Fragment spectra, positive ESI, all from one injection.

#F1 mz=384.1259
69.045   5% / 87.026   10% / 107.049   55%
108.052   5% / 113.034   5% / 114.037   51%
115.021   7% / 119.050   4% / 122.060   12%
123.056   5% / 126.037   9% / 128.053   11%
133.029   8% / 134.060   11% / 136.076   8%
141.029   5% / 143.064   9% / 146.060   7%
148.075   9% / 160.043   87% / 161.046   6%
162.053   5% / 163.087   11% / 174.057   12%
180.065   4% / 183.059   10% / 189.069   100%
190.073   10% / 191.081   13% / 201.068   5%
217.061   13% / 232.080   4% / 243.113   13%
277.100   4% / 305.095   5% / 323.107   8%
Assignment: [M+H]+ of C16H21N3O6S; a weak lead is amoxicilloic acid, CC1(C)SC(C(NC(=O)C(N)c2ccc(O)cc2)C(=O)O)NC1C(=O)O or something close to it. (p = 0.59). Retention 0.4 min.
Assigned peaks: 69.045 = C3H5N2+; 87.026 = C4H7S+; 107.049 = C7H7O+; 113.034 = C4H5N2O2+; 114.037 = C5H8NS+; 115.021 = C5H7OS+; 119.050 = C8H7O+; 122.060 = C7H8NO+; 123.056 = C6H7N2O+; 126.037 = C6H8NS+; 128.053 = C6H10NS+; 133.029 = C8H5O2+; 134.060 = C8H8NO+; 136.076 = C8H10NO+; 141.029 = C5H5N2O3+; 143.064 = C6H11N2S+; 146.060 = C9H8NO+; 148.075 = C9H10NO+; 160.043 = C6H10NO2S+; 163.087 = C9H11N2O+; 180.065 = C9H10NO3+; 183.059 = C8H11N2OS+; 217.061 = C11H9N2O3+; 232.080 = C13H14NOS+; 243.113 = C14H15N2O2+; 277.100 = C14H17N2O2S+; 305.095 = C15H17N2O3S+ (loss of CH5NO3); 323.107 = C15H19N2O4S+ (loss of CH3NO2)
Candidates for C16H21N3O6S [M+H]+, with the chance of each: 0.59 amoxicilloic acid, CC1(C)SC(C(NC(=O)C(N)c2ccc(O)cc2)C(=O)O)NC1C(=O)O; 0.41 none of these

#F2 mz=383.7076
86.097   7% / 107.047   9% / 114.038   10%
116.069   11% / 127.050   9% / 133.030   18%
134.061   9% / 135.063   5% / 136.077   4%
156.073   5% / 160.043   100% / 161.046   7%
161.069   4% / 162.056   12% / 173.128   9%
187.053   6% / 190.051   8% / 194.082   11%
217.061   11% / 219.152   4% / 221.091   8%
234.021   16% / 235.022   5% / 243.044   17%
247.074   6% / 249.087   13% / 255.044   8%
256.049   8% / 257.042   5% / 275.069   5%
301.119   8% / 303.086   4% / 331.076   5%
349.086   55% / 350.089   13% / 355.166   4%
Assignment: Low-mass fragments fit 127.050 C5H7N2O2+, 86.097 C5H12N+. Formula: undetermined. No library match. Retention 2.6 min.

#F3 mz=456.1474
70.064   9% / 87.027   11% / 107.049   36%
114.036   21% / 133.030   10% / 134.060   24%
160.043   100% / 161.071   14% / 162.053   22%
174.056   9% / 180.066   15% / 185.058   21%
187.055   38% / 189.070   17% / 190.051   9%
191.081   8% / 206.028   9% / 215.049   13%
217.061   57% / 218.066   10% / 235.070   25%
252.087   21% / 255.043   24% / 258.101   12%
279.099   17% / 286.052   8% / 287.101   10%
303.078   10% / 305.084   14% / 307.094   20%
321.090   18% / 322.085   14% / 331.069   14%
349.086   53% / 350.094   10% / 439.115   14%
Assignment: Best ion formula, uncertain: C19H26N3O8S+. (p = 0.65). Retention 2.8 min.
Assigned peaks: 70.064 = C4H8N+; 87.027 = C4H7S+; 107.049 = C7H7O+; 134.060 = C8H8NO+; 160.043 = C6H10NO2S+; 161.071 = C9H9N2O+; 180.066 = C9H10NO3+; 191.081 = C10H11N2O2+; 217.061 = C11H9N2O3+; 252.087 = C12H14NO5+; 255.043 = C10H11N2O4S+; 258.101 = C8H20NO6S+; 279.099 = C13H15N2O5+; 305.084 = C16H17O4S+; 307.094 = C14H15N2O6+; 321.090 = C15H17N2O4S+; 322.085 = C14H16N3O4S+; 331.069 = C16H13NO7+•; 349.086 = C16H17N2O5S+

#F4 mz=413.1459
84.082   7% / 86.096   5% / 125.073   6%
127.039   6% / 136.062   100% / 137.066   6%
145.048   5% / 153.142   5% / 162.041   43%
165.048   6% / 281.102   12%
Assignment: Likely N6-Threonylcarbamoyladenosine, CC(O)C(NC(=O)Nc1ncnc2c1ncn2C1OC(CO)C(O)C1O)C(=O)O (C15H20N6O8, [M+H]+). (p = 0.72). Retention 2.4 min.
Assigned peaks: 86.096 = C5H12N+; 127.039 = C6H7O3+; 136.062 = C5H6N5+ protonated adenine
Candidates for C15H20N6O8 [M+H]+, with the chance of each: 0.72 N6-Threonylcarbamoyladenosine, CC(O)C(NC(=O)Nc1ncnc2c1ncn2C1OC(CO)C(O)C1O)C(=O)O; 0.28 none of these

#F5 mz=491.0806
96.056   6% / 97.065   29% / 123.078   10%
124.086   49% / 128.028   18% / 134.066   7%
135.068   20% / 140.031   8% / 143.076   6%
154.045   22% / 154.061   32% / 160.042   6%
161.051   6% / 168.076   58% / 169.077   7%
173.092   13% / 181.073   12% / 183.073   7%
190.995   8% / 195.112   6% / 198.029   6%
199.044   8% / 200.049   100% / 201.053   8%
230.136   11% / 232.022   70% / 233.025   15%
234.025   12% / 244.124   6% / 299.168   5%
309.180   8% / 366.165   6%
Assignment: Low-mass fragments fit 173.092 C7H13N2O3+, 154.061 C6H8N3O2+, 97.065 C6H9O+, 96.056 C4H6N3+. Formula: undetermined. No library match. Retention 2.7 min.

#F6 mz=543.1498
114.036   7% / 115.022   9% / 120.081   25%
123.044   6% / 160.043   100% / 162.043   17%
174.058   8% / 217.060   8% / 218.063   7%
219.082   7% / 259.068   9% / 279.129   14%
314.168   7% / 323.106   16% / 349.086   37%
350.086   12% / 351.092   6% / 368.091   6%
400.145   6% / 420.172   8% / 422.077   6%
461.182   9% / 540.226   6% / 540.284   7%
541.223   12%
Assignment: Low-mass fragments fit 123.044 C7H7O2+, 120.081 C8H10N+. Formula: undetermined. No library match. Retention 2.9 min.

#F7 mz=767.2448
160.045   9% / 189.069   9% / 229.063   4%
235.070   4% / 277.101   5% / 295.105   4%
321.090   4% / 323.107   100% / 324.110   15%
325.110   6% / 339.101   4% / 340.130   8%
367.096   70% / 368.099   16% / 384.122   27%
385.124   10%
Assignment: Best ion formula, uncertain: C32H43N6O12S2+. Likely class: Carboxylic acids and derivatives. (p = 0.90). Retention 0.5 min.
Assigned peaks: 340.130 = C18H18N3O4+
Candidates for C16H21N3O6S [2M+H]+, with the chance of each: 0.30 amoxicilloic acid, CC1(C)SC(C(NC(=O)C(N)c2ccc(O)cc2)C(=O)O)NC1C(=O)O; 0.06 CC(C)(S)C(N=CC(NC(=O)C(N)c1ccc(O)cc1)C(=O)O)C(=O)O; 0.64 none of these

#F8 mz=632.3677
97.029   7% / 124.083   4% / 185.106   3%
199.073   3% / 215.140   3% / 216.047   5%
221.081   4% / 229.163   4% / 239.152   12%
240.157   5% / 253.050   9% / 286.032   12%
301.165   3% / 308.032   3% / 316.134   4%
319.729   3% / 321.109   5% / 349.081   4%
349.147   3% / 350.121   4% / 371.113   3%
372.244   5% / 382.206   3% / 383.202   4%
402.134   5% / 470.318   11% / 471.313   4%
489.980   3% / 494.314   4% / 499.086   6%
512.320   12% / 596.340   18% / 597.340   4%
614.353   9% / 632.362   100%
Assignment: Losses from the precursor: H2O to 614.353, 2 H2O to 596.340. Low-mass fragments fit 97.029 C5H5O2+. Formula: undetermined. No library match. Retention 2.5 min.

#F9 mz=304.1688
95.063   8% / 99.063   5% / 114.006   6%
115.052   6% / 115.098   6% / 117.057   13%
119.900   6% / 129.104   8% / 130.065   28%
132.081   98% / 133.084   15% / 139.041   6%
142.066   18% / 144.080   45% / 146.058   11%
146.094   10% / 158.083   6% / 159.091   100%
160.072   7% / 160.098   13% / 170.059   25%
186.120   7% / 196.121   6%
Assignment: [M+H]+ of C16H21N3O3; a weak lead is tryptophylvaline, CC(C)C(NC(=O)C(N)Cc1c[nH]c2ccccc12)C(=O)O or something close to it. Likely class: Carboxylic acids and derivatives. (p = 0.70). Retention 2.6 min.
Assigned peaks: 117.057 = C8H7N+•; 130.065 = C9H8N+; 132.081 = C9H10N+; 142.066 = C10H8N+; 144.080 = C10H10N+; 159.091 = C10H11N2+; 160.072 = C5H10N3O3+; 160.098 = C7H14NO3+
Candidates for C16H21N3O3 [M+H]+, with the chance of each: 0.70 tryptophylvaline, CC(C)C(NC(=O)C(N)Cc1c[nH]c2ccccc12)C(=O)O; 0.30 none of these

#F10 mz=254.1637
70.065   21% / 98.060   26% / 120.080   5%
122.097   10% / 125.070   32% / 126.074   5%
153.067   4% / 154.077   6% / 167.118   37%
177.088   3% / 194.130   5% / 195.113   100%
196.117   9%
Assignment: [M+H]+ of C11H19N5O2; a weak lead is Verpacamide A, NC(N)=NCCCC1NC(=O)C2CCCN2C1=O or something close to it. Likely class: Carboxylic acids and derivatives. (p = 0.68). Retention 0.4 min.
Assigned peaks: 70.065 = C4H8N+; 98.060 = C5H8NO+; 122.097 = C8H12N+; 125.070 = C6H9N2O+; 167.118 = C9H15N2O+ (loss of C2H5N3O); 195.113 = C10H15N2O2+ (loss of CH5N3)
Candidates for C11H19N5O2 [M+H]+, with the chance of each: 0.68 Verpacamide A, NC(N)=NCCCC1NC(=O)C2CCCN2C1=O; 0.32 none of these

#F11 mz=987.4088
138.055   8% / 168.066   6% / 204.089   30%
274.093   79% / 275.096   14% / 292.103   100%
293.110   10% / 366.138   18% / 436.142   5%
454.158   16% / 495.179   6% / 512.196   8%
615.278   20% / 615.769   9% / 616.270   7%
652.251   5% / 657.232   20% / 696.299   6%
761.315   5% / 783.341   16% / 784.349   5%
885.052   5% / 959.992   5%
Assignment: Low-mass fragments fit 168.066 C8H10NO3+, 138.055 C7H8NO2+. Formula: undetermined. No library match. Retention 2.6 min.

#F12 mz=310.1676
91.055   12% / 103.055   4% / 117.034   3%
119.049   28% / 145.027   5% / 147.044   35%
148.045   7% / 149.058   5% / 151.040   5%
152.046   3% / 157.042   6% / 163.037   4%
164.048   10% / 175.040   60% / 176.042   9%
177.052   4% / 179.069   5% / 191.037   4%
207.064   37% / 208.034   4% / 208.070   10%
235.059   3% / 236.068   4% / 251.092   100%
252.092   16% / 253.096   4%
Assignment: Best ion formula, uncertain: C16H24NO5+. This spectrum alone may not be enough to confirm it. (p = 0.67). Retention 2.7 min.
Assigned peaks: 91.055 = C7H7+; 103.055 = C8H7+; 119.049 = C8H7O+; 147.044 = C9H7O2+; 251.092 = C13H15O5+ (loss of C3H9N)
Candidates for C16H24NO5 [M]+, with the chance of each: 0.54 Sinapine, COc1cc(C=CC(=O)OCC[N+](C)(C)C)cc(OC)c1O; 0.03 COc1cc(C=CC(=O)OCC[N+](C)(C)C)c(OC)cc1O; 0.43 none of these

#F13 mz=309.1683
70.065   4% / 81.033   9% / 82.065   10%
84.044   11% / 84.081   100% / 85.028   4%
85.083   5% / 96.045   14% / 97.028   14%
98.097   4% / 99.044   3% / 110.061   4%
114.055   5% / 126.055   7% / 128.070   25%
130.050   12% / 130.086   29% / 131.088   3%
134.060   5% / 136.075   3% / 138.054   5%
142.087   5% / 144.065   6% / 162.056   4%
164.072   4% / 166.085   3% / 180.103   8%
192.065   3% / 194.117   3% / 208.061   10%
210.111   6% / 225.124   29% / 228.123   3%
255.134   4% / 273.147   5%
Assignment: Likely fructosyl-lysine, NC(CCCCNCC(=O)C(O)C(O)C(O)CO)C(=O)O (C12H24N2O7, [M+H]+). (p = 0.76). Retention 0.2 min.
Assigned peaks: 70.065 = C4H8N+; 81.033 = C5H5O+; 82.065 = C5H8N+; 84.044 = C4H6NO+; 84.081 = C5H10N+; 85.028 = C4H5O2+; 96.045 = C5H6NO+; 97.028 = C5H5O2+; 98.097 = C6H12N+; 110.061 = C6H8NO+; 114.055 = C5H8NO2+; 126.055 = C6H8NO2+; 128.070 = C6H10NO2+; 130.050 = C5H8NO3+; 130.086 = C6H12NO2+ (piece *CCCCC(N)C(=O)O); 134.060 = C8H8NO+; 142.087 = C7H12NO2+; 144.065 = C6H10NO3+; 180.103 = C10H14NO2+; 225.124 = C11H17N2O3+ (loss of CH8O4)
Candidates for C12H24N2O7 [M+H]+, with the chance of each: 0.76 fructosyl-lysine, NC(CCCCNCC(=O)C(O)C(O)C(O)CO)C(=O)O; 0.24 none of these

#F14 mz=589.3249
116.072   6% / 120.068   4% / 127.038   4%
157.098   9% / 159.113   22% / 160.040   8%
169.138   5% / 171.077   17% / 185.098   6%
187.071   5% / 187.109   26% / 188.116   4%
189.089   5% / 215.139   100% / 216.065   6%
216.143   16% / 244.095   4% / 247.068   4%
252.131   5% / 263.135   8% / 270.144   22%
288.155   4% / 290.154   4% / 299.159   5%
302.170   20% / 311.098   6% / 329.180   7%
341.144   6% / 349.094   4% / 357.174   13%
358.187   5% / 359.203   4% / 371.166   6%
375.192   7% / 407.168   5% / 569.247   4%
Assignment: Low-mass fragments fit 171.077 C7H11N2O3+, 159.113 C7H15N2O2+. Formula: undetermined. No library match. Retention 2.7 min.

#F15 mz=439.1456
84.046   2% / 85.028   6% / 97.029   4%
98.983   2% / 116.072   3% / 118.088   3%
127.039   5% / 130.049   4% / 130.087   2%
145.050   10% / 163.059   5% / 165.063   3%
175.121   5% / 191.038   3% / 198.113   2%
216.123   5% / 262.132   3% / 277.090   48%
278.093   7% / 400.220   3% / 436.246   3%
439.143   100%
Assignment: Best ion formula, uncertain: C15H28NaO13+. (p = 0.77). Retention 0.3 min.
Assigned peaks: 85.028 = C4H5O2+; 97.029 = C5H5O2+; 127.039 = C6H7O3+; 145.050 = C6H9O4+; 163.059 = C6H11O5+; 277.090 = C9H18NaO8+; 439.143 = C15H28NaO13+ (precursor)

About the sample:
Organism: Homo sapiens
MS platform: maXis
Preparation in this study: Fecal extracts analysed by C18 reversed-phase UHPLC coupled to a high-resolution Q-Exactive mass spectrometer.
Material: feces
Clinical group: Crohn's disease
Study: IBD Severity Part 2 Human Samples
